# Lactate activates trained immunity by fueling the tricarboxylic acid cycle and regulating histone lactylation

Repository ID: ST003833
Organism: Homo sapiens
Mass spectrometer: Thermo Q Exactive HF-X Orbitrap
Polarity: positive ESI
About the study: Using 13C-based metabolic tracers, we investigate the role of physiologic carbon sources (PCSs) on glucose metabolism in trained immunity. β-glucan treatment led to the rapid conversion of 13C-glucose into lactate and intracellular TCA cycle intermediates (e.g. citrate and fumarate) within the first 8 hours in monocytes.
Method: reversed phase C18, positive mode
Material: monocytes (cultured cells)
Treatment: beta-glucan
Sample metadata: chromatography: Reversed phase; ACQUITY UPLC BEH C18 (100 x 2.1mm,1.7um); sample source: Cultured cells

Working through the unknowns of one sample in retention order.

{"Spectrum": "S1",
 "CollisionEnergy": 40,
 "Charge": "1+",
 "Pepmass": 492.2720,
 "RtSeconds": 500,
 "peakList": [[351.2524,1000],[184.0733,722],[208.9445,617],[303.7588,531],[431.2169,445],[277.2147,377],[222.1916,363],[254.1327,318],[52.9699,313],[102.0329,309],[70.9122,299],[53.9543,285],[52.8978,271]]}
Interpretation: Ion formula probably C23H43NO8P+.

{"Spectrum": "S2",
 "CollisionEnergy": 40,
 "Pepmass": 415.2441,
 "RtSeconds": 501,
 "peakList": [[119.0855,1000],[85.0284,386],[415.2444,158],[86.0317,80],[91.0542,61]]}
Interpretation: By mass alone: 119.0855 C9H11+, 91.0542 C7H7+, 85.0284 C4H5O2+. Tentative formulas, best first: C20H35N2O7+, score 0.47. The spectrum may be mixed.

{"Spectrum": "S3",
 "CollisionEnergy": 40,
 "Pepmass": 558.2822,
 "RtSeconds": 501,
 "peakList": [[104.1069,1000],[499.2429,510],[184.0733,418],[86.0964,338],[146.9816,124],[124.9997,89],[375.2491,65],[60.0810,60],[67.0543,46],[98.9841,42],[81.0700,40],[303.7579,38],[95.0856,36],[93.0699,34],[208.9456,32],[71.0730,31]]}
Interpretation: By mass alone: 104.1069 C5H14NO+, 86.0964 C5H12N+, 60.0810 C3H10N+. Possible markers: 104.1069 (choline). The spectrum may be mixed.
